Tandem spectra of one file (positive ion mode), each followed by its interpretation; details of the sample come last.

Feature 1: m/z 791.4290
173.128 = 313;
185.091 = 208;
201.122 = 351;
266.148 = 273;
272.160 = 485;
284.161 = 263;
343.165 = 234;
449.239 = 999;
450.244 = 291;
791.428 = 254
Best ion formula, uncertain: C37H59N8O11+. Confidence 0.64. Retention time: 4.3 min.
Candidates for C37H58N8O11 [M+H]+, with the chance of each: CC(NC(=O)C(NC(=O)C(N)C(C)O)C(C)C)C(=O)NC(C)C(=O)N1CCCC1C(=O)NC(CO)C(=O)NC(C(=O)NC(Cc1ccccc1)C(=O)O)C(C)C: 0.40; none of these: 0.60
Peak formulas, by exact mass: m/z 173.128 C8H17N2O2+; m/z 185.091 C8H13N2O3+; m/z 201.122 C9H17N2O3+; m/z 266.148 C13H20N3O3+; m/z 791.428 precursor

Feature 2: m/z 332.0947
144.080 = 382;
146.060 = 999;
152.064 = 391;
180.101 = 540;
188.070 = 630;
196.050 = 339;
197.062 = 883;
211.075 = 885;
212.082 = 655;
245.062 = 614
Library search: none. Ranked ion formulas (unconfirmed): C17H18NO4S+, score 0.65. If right, neutral C17H17NO4S, [M+H]+. Assuming C17H18NO4S+: assigned ions: 245.062 C14H13O2S+, 211.075 C14H11O2+, 197.062 C10H13O2S+, 188.070 C11H10NO2+, 180.101 C10H14NO2+, 146.060 C9H8NO+, 144.080 C10H10N+. Retention time: 4.3 min.

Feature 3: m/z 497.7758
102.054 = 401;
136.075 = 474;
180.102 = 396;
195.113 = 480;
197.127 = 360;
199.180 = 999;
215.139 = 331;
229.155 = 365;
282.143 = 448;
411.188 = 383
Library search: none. No formula scored well. Small ions: 102.054 C4H8NO2+. Retention time: 4.4 min.

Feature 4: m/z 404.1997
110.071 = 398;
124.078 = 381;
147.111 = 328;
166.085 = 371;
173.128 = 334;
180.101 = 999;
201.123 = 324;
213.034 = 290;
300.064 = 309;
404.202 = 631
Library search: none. No formula scored well. Retention time: 4.4 min.

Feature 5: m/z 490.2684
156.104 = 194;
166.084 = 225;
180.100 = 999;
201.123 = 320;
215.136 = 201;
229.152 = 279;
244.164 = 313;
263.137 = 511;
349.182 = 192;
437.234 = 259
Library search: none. No formula scored well. Retention time: 4.4 min.

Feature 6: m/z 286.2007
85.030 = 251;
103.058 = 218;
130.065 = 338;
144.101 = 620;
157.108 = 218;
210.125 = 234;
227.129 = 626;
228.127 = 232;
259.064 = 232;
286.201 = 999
Best ion formula, uncertain: C15H28NO4+. Much of the strong signal is not assigned to this ion. Retention time: 4.5 min.

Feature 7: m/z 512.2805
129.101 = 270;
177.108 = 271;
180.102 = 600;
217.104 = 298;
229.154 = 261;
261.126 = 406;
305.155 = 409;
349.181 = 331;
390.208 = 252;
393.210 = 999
Best ion formula, uncertain: C22H38N7O7+. This spectrum alone may not be enough to confirm it. Confidence 0.60. Retention time: 4.5 min.
Peak formulas, by exact mass: m/z 129.101 C6H13N2O+; m/z 180.102 C10H14NO2+; m/z 217.104 C6H13N6O3+; m/z 229.154 C11H21N2O3+; m/z 349.181 C12H25N6O6+; m/z 390.208 C14H28N7O6+

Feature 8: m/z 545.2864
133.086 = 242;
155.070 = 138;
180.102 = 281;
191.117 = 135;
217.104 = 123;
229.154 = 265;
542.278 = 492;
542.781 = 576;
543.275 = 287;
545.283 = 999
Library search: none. No formula scored well. Small ions: 133.086 C6H13O3+. Commonly read as 133.086 (polyethylene glycol unit), though other structures fit. Retention time: 4.6 min.

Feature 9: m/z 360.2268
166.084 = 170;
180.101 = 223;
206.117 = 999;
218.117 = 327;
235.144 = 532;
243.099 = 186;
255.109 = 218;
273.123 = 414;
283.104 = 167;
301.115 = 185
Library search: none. No formula scored well. Retention time: 4.6 min.

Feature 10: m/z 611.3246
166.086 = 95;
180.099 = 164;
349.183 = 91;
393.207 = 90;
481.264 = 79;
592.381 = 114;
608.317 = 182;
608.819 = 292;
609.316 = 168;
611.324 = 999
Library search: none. No formula scored well. Retention time: 4.7 min.

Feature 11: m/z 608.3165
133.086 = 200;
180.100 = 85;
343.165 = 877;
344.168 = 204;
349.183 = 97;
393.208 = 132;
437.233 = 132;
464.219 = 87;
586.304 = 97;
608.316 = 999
Best ion formula, uncertain: C33H43N4O7+. What was isolated is the M+1 isotope of that ion. Confidence 0.72. Retention time: 4.8 min.

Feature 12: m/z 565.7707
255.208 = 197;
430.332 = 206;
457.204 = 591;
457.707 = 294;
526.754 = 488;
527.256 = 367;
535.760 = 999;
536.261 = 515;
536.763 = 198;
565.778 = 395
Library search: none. No formula scored well. Losses from the precursor: CH2O to 535.760. Retention time: 4.8 min.

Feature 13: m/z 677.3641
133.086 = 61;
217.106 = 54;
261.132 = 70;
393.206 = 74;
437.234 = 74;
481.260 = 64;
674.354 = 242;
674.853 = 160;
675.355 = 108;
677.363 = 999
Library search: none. No formula scored well. Small ions: 133.086 C6H13O3+. Commonly read as 133.086 (polyethylene glycol unit), though other structures fit. Retention time: 4.9 min.

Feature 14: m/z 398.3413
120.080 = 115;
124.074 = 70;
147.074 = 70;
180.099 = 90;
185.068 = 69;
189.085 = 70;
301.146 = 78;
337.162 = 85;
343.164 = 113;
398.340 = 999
Best ion formula, uncertain: C27H44NO+. Retention time: 4.9 min.

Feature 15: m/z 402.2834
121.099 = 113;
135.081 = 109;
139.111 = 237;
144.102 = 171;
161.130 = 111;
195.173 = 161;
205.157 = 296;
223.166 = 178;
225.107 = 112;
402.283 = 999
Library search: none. No formula scored well. Small ions: 135.081 C9H11O+. Retention time: 5.1 min.

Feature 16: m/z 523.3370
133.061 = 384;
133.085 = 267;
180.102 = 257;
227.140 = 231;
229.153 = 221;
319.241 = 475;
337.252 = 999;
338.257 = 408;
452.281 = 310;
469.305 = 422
The ion is C28H47N2O7+. Confidence 0.99. Retention time: 5.1 min.
Peak formulas, by exact mass: m/z 133.061 C4H9N2O3+; m/z 180.102 C10H14NO2+; m/z 229.153 C11H21N2O3+; m/z 452.281 C28H38NO4+ loss of H9NO3; m/z 469.305 C28H41N2O4+ loss of 3 H2O

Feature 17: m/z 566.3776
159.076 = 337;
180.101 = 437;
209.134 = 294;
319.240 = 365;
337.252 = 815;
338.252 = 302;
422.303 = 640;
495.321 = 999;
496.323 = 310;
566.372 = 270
Tentatively Citrulline-CA, CC(CCC(=O)NC(CCCNC(N)=O)C(=O)O)C1CCC2C3C(O)CC4CC(O)CCC4(C)C3CC(O)C12C or a related isomer (C30H51N3O7, [M+H]+). Confidence 0.56. Retention time: 5.2 min.
Candidates for C30H51N3O7 [M+H]+, with the chance of each: Citrulline-CA, CC(CCC(=O)NC(CCCNC(N)=O)C(=O)O)C1CCC2C3C(O)CC4CC(O)CCC4(C)C3CC(O)C12C: 0.10; none of these: 0.90
Peak formulas, by exact mass: m/z 159.076 C6H11N2O3+; m/z 180.101 C10H14NO2+; m/z 338.252 C16H36NO6+; m/z 495.321 C30H43N2O4+ loss of H9NO3; m/z 566.372 precursor

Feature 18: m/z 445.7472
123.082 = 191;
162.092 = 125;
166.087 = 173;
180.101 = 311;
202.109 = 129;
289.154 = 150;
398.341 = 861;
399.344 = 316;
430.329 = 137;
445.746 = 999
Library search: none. No formula scored well. Retention time: 5.3 min.

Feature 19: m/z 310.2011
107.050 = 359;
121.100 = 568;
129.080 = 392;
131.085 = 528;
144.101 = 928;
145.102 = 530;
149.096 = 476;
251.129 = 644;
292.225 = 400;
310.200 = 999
The ion is C17H28NO4+. Retention time: 5.3 min.

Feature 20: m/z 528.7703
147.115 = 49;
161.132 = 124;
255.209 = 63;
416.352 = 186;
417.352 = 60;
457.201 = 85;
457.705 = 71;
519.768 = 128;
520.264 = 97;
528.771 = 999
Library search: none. No formula scored well. Small ions: 161.132 C12H17+. Retention time: 5.3 min.

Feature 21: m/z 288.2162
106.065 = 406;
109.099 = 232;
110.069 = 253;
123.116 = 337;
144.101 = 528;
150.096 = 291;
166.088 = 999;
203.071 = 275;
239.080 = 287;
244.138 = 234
Best ion formula, uncertain: C15H30NO4+. Much of the strong signal is not assigned to this ion. Retention time: 5.3 min.

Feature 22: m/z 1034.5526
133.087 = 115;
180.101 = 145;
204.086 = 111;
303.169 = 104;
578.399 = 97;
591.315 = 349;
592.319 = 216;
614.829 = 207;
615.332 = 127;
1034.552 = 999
Tentatively Tomatine, CC1CCC2(NC1)OC1CC3C4CCC5CC(OC6OC(CO)C(OC7OC(CO)C(O)C(OC8OCC(O)C(O)C8O)C7OC7OC(CO)C(O)C(O)C7O)C(O)C6O)CCC5(C)C4CCC3(C)C1C2C or a related isomer (C50H83NO21, [M+H]+). Confidence 0.58. Retention time: 5.4 min.
Candidates for C50H83NO21 [M+H]+, with the chance of each: Tomatine, CC1CCC2(NC1)OC1CC3C4CCC5CC(OC6OC(CO)C(OC7OC(CO)C(O)C(OC8OCC(O)C(O)C8O)C7OC7OC(CO)C(O)C(O)C7O)C(O)C6O)CCC5(C)C4CCC3(C)C1C2C: 0.58; CC1CCC2(NC1)OC1CC3C4CCC5CC(OC6OC(CO)C(OC7OC(CO)C(OC8OCC(O)C(O)C8O)C(O)C7OC7OC(CO)C(O)C(O)C7O)C(O)C6O)CCC5(C)C4CCC3(C)C1C2C: 0.08; CC1CCC2(NC1)OC1CC3C4CCC5CC(OC6OC(CO)C(OC7OC(CO)C(O)C(OC8OCC(O)C(O)C8O)C7O)C(O)C6OC6OC(CO)C(O)C(O)C6O)CCC5(C)C4CCC3(C)C1C2C: 0.05; CC1CCC2(NC1)OC1CC3C4CCC5CC(OC6OC(CO)C(OC7OC(CO)C(O)C(O)C7OC7OC(CO)C(O)C(O)C7O)C(OC7OCC(O)C(O)C7O)C6O)CCC5(C)C4CCC3(C)C1C2C: 0.03; none of these: 0.26
Peak formulas, by exact mass: m/z 133.087 C6H13O3+; m/z 180.101 C10H14NO2+; m/z 204.086 C8H14NO5+; m/z 591.315 C32H47O10+; m/z 592.319 C24H50NO15+; m/z 615.332 C31H51O12+; m/z 1034.552 precursor

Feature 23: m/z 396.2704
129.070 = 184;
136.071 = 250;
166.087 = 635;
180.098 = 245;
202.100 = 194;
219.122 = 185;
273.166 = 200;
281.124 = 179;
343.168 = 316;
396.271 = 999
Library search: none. No formula scored well. Small ions: 129.070 C10H9+. Retention time: 5.5 min.

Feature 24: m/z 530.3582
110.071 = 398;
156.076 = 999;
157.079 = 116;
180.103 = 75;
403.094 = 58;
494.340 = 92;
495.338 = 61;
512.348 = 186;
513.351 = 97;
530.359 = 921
Likely His-CDCA, CC(CCC(=O)NC(Cc1cnc[nH]1)C(=O)O)C1CCC2C3C(O)CC4CC(O)CCC4(C)C3CCC12C or a close isomer (C30H47N3O5, [M+H]+). This scan alone may not settle the call. Confidence 0.76. Retention time: 5.5 min.
Peak formulas, by exact mass: m/z 110.071 C5H8N3+; m/z 156.076 C6H10N3O2+; m/z 512.348 C30H46N3O4+ loss of H2O; m/z 530.359 precursor

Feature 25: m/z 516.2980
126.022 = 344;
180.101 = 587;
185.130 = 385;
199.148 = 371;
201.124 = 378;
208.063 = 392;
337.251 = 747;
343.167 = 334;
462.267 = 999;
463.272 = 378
Likely Taurocholic acid, CC(CCC(=O)NCCS(=O)(=O)O)C1CCC2C3C(O)CC4CC(O)CCC4(C)C3CC(O)C12C or a close isomer (C26H45NO7S, [M+H]+). Confidence 0.84. Retention time: 5.5 min.
Candidates for C26H45NO7S [M+H]+, with the chance of each: CC(CCC(=O)NCCS(=O)(=O)O)C1CCC2C3(O)CCC4CC(O)CCC4(C)C3CC(O)C12C: 0.07; Taurocholic acid, CC(CCC(=O)NCCS(=O)(=O)O)C1CCC2C3C(O)CC4CC(O)CCC4(C)C3CC(O)C12C: 0.06; none of these: 0.87
Peak formulas, by exact mass: m/z 126.022 C2H8NO3S+; m/z 180.101 C10H14NO2+; m/z 199.148 C15H19+; m/z 208.063 C7H14NO4S+; m/z 337.251 C24H33O+; m/z 462.267 C26H40NO4S+ loss of 3 H2O

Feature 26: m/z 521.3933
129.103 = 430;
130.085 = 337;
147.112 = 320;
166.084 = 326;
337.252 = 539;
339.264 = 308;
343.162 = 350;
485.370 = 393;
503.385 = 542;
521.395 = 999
Likely Lys-CDCA, CC(CCC(=O)NC(CCCCN)C(=O)O)C1CCC2C3C(O)CC4CC(O)CCC4(C)C3CCC12C or a close isomer (C30H52N2O5, [M+H]+). Confidence 0.78. Retention time: 5.6 min.
Candidates for C30H52N2O5 [M+H]+, with the chance of each: Lys-CDCA, CC(CCC(=O)NC(CCCCN)C(=O)O)C1CCC2C3C(O)CC4CC(O)CCC4(C)C3CCC12C: 0.26; Lys-DCA, CC(CCC(=O)NC(CCCCN)C(=O)O)C1CCC2C3CCC4CC(O)CCC4(C)C3CC(O)C12C: 0.05; CC(CCC(=O)NCCCCC(N)C(=O)O)C1CCC2C3C(O)CC4CC(O)CCC4(C)C3CCC12C (in silico): 0.03; none of these: 0.66
Peak formulas, by exact mass: m/z 129.103 C6H13N2O+; m/z 130.085 C6H12NO2+; m/z 147.112 C6H15N2O2+; m/z 339.264 C19H35N2O3+; m/z 485.370 C30H49N2O3+ loss of 2 H2O; m/z 503.385 C30H51N2O4+ loss of H2O; m/z 521.395 precursor

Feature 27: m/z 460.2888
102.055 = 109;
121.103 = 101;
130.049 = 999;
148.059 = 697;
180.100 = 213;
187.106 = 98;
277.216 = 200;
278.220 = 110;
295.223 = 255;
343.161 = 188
Best ion formula, uncertain: C23H42NO8+. This scan alone may not settle the call. Confidence 0.66. Retention time: 5.6 min.
Peak formulas, by exact mass: m/z 180.100 C10H14NO2+; m/z 277.216 C18H29O2+; m/z 343.161 C16H25NO7+•

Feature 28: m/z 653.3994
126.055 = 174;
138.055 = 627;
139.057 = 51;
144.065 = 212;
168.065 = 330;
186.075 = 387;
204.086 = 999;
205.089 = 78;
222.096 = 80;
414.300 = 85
Tentatively CC(=O)NC1C(OC2CCC3(C)C(C2)CC(O)C2C3CCC3(C)C(C(C)CCC(=O)NCC(=O)O)CCC23)OC(CO)C(O)C1O or a related isomer (C34H56N2O10, [M+H]+). Confidence 0.50. Retention time: 5.7 min.
Candidates for C34H56N2O10 [M+H]+, with the chance of each: CC(=O)NC1C(OC2CC3CC(O)CCC3(C)C3CCC4(C)C(C(C)CCC(=O)NCC(=O)O)CCC4C23)OC(CO)C(O)C1O: 0.30; CC(=O)NC1C(OC2CCC3(C)C(C2)CC(O)C2C3CCC3(C)C(C(C)CCC(=O)NCC(=O)O)CCC23)OC(CO)C(O)C1O: 0.20; none of these: 0.50
Peak formulas, by exact mass: m/z 126.055 C6H8NO2+; m/z 138.055 C7H8NO2+; m/z 144.065 C6H10NO3+; m/z 168.065 C8H10NO3+; m/z 186.075 C8H12NO4+; m/z 204.086 C8H14NO5+; m/z 222.096 C8H16NO6+; m/z 414.300 C26H40NO3+

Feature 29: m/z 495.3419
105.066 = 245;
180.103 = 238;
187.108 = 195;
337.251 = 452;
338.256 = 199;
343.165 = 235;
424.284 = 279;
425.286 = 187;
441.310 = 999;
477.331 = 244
Best ion formula, uncertain: C27H47N2O6+. Confidence 0.63. Retention time: 5.7 min.
Candidates for C27H43NO6 [M+NH4]+, with the chance of each: CC(CCC(=C=O)NCC(=O)O)C1CCC2C3C(O)CC4CC(O)CCC4(C)C3CC(O)C12C: 0.21; none of these: 0.79
Peak formulas, by exact mass: m/z 105.066 C3H9N2O2+; m/z 187.108 C8H15N2O3+; m/z 337.251 C24H33O+; m/z 424.284 C27H38NO3+ loss of H9NO3; m/z 425.286 C24H41O6+ loss of C3H6N2; m/z 441.310 C27H41N2O3+ loss of 3 H2O; m/z 477.331 C27H45N2O5+ loss of H2O

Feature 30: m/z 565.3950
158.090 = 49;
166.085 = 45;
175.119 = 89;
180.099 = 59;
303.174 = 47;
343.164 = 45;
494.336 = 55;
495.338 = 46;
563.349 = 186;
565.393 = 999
Best ion formula, uncertain: C30H53N4O6+. This scan alone may not settle the call. Confidence 0.77. Retention time: 5.8 min.
Peak formulas, by exact mass: m/z 166.085 C9H12NO2+; m/z 175.119 C6H15N4O2+; m/z 303.174 C22H23O+; m/z 494.336 C30H44N3O3+ loss of H9NO3; m/z 495.338 C27H47N2O6+ loss of C3H6N2; m/z 565.393 precursor

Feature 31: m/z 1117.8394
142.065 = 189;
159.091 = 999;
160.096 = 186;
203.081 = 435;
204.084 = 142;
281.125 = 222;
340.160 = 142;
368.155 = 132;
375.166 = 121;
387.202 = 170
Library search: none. No formula scored well. Small ions: 142.065 C10H8N+. Retention time: 5.8 min.

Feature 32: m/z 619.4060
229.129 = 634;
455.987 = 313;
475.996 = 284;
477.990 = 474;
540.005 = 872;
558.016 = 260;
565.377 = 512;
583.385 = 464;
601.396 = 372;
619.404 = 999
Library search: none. No formula scored well. Losses from the precursor: H2O to 601.396, 2 H2O to 583.385, 3 H2O to 565.377. Retention time: 5.8 min.

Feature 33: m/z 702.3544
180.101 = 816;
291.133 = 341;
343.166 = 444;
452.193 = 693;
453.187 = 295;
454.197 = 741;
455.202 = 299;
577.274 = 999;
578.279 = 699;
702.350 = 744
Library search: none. No formula scored well. Retention time: 5.8 min.

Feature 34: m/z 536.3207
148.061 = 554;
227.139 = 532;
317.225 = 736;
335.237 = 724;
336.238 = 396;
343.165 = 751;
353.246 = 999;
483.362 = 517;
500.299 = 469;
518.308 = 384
Best ion formula, uncertain: C29H46NO8+. Retention time: 5.8 min.

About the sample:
The study covers: Homo sapiens, Rattus norvegicus
Instrument: maXis
Preparation in this study: Stool extracts, C18 reversed-phase UHPLC, Bruker maXis Impact QTOF, positive polarity LC-MS/MS.
Sample: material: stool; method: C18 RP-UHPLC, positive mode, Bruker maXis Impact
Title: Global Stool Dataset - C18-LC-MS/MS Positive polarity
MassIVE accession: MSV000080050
